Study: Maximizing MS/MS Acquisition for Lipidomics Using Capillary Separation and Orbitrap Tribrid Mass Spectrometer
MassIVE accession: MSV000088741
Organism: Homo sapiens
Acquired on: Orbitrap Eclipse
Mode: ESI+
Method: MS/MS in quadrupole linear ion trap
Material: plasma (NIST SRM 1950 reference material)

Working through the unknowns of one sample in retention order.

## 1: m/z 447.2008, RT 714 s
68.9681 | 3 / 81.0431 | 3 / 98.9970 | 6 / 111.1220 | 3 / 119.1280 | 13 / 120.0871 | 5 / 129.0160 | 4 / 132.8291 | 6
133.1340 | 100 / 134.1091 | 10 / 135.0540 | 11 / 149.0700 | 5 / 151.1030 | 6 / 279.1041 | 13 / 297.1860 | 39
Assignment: Ion formula probably C24H31O8+. A better scan would help confirm this. Some main peaks are unassigned, so the spectrum may be mixed.

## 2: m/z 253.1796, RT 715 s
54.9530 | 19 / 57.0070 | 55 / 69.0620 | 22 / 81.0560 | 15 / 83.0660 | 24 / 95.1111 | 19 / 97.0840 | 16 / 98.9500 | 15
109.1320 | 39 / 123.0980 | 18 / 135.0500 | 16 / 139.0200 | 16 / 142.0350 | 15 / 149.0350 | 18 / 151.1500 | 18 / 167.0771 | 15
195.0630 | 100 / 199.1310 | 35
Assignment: Unknown.

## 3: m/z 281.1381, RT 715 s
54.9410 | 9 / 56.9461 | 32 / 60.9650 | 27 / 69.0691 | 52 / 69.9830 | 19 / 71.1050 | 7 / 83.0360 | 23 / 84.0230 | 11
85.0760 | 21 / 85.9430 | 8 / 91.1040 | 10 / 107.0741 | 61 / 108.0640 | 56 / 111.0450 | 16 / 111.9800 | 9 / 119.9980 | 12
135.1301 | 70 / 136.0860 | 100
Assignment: Ion formula C15H21O5+; adduct and structure open. A better scan would help confirm this. Some main peaks are unassigned, so the spectrum may be mixed.

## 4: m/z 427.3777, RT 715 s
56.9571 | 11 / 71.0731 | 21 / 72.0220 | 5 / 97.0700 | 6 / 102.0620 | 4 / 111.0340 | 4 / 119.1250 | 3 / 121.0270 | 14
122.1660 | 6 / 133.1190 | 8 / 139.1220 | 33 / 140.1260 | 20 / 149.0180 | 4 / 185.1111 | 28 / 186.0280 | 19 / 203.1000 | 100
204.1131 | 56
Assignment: Ion formula C26H51O4+; adduct and structure open. A better scan would help confirm this. Some main peaks are unassigned, so the spectrum may be mixed.

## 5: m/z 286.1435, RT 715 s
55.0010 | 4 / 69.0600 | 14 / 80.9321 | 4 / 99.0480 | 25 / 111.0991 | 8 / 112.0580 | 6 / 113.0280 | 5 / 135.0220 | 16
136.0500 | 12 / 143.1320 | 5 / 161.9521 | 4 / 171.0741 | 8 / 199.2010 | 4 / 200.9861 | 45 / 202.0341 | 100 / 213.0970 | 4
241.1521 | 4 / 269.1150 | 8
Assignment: Ion formula probably C17H20NO3+. A better scan would help confirm this. Some main peaks are unassigned, so the spectrum may be mixed.

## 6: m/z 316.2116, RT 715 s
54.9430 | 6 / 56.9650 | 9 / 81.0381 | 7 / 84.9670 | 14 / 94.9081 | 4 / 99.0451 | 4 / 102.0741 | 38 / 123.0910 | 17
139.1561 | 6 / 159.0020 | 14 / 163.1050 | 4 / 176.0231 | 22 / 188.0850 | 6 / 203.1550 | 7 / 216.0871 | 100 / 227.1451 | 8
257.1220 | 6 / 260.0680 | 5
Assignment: Ion formula C16H30NO5+; adduct and structure open. A better scan would help confirm this.

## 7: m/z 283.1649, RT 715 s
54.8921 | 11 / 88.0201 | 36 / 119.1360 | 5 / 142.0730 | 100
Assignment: Ion formula probably C14H23N2O4+. (p = 0.58)

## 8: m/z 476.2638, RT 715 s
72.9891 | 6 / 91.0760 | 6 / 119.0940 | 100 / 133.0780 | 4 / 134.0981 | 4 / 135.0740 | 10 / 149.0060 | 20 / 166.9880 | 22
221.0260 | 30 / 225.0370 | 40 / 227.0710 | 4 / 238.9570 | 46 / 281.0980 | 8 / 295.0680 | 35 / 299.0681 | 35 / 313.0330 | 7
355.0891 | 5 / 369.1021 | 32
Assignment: Likely siloxane background ion. A better scan would help confirm this. (p = 0.93)

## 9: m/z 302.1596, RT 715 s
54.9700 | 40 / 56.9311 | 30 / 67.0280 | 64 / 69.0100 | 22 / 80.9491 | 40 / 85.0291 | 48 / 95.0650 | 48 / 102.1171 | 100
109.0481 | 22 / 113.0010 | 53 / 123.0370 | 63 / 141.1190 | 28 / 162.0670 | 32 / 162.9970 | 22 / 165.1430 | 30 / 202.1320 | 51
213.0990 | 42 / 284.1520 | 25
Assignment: Ion formula C14H24NO6+; adduct and structure open. A better scan would help confirm this. Some main peaks are unassigned, so the spectrum may be mixed.

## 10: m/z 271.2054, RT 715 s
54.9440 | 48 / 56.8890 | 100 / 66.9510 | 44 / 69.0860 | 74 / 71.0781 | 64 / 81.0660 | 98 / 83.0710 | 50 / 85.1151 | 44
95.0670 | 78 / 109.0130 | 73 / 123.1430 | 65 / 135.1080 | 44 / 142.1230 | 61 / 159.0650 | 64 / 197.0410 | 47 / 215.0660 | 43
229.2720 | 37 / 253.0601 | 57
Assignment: Unassigned.

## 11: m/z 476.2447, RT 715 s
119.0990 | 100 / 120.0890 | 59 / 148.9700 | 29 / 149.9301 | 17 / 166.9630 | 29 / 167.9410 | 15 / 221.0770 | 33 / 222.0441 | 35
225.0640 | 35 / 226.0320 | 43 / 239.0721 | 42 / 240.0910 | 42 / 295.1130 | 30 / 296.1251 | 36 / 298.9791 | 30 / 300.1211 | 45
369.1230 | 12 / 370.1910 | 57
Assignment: Likely siloxane background ion. A better scan would help confirm this. (p = 0.93)

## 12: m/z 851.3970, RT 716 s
437.2280 | 61 (C25H34NaO5+) / 438.1660 | 100 (C25H26O7+•) / 439.2630 | 68 (C31H35O2+)
Assignment: Ion formula probably C48H60NaO12+. (p = 0.70)

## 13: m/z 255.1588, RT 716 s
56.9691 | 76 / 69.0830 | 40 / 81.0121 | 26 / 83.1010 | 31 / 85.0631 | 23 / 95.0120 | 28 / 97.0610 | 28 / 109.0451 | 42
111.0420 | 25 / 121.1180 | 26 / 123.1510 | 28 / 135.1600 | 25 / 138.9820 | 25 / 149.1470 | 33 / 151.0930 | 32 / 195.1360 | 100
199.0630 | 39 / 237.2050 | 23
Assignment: Neutral losses: C2H4O2 to 195.1360.

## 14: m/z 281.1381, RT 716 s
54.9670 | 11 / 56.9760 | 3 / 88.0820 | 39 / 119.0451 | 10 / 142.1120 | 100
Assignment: Ion formula C15H21O5+; adduct and structure open. A better scan would help confirm this. Some main peaks are unassigned, so the spectrum may be mixed.

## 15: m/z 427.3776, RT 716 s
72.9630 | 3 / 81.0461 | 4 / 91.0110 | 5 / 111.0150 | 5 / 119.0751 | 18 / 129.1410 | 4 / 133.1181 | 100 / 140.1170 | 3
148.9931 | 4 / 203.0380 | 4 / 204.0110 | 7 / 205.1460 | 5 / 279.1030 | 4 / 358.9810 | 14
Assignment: Ion formula C26H51O4+; adduct and structure open. A better scan would help confirm this. Some main peaks are unassigned, so the spectrum may be mixed.

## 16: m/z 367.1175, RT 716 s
58.9080 | 12 / 84.9360 | 15 / 96.9620 | 6 / 105.0931 | 6 / 119.1481 | 6 / 121.0350 | 6 / 124.8670 | 5 / 144.8660 | 7
165.0610 | 9 / 196.9221 | 9 / 202.0670 | 9 / 203.0490 | 100 / 226.0460 | 13 (C10H10O6+•) / 244.0170 | 36 / 251.0870 | 6 / 303.2180 | 5
307.1310 | 18 / 349.3250 | 10
Assignment: Ion formula probably C21H19O6+. (p = 0.66)

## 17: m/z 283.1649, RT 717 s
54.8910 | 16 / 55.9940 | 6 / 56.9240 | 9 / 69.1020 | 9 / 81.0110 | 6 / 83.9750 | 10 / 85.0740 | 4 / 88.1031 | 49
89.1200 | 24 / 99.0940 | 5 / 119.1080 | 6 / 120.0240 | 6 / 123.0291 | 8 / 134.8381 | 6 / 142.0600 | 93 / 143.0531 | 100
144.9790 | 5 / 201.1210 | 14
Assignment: Ion formula probably C14H23N2O4+. A better scan would help confirm this. Some main peaks are unassigned, so the spectrum may be mixed.

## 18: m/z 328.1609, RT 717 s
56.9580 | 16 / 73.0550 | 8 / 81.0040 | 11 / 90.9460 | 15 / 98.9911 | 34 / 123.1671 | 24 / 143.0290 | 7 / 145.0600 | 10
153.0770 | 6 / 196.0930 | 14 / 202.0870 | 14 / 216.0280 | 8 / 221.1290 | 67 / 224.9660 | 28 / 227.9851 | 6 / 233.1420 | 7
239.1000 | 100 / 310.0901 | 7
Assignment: Unknown.

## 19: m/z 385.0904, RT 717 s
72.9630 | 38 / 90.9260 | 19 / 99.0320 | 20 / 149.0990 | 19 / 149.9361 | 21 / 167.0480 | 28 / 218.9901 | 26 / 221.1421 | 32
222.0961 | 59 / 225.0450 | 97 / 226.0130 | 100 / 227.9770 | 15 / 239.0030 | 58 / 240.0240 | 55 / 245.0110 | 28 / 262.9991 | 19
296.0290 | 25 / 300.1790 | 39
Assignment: Not annotated.

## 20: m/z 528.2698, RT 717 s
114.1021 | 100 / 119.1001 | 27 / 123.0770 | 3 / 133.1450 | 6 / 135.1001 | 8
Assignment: Not annotated.

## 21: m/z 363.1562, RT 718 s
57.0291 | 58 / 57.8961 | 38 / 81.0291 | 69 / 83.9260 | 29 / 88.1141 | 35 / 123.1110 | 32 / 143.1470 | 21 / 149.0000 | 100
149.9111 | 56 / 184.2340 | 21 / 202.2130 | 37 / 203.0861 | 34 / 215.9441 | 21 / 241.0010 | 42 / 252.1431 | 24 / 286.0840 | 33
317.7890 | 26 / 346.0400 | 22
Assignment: Ion formula probably C21H24NaO4+. Another ion of the same compound would help confirm this. Some main peaks are unassigned, so the spectrum may be mixed.

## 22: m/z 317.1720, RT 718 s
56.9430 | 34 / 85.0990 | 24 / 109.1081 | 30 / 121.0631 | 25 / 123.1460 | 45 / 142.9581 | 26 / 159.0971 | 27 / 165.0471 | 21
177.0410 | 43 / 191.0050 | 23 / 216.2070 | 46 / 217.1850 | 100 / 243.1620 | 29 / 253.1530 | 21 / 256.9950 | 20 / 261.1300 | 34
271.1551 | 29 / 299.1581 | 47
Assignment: Not annotated.

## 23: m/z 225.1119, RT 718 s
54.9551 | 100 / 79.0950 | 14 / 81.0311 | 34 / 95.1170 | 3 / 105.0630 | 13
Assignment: Ion formula C12H17O4+; adduct and structure open. A better scan would help confirm this. Some main peaks are unassigned, so the spectrum may be mixed.

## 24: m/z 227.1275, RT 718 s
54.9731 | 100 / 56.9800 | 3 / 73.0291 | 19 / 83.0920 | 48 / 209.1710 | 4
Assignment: Ion formula probably C12H19O4+. A better scan would help confirm this. Some main peaks are unassigned, so the spectrum may be mixed.

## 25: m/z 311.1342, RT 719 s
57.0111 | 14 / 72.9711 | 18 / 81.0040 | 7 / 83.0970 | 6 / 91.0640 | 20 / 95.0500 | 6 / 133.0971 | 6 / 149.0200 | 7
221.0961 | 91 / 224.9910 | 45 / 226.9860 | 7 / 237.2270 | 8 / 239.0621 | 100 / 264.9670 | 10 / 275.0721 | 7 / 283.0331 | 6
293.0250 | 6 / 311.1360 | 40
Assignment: Likely siloxane background ion. A better scan would help confirm this. (p = 0.93)
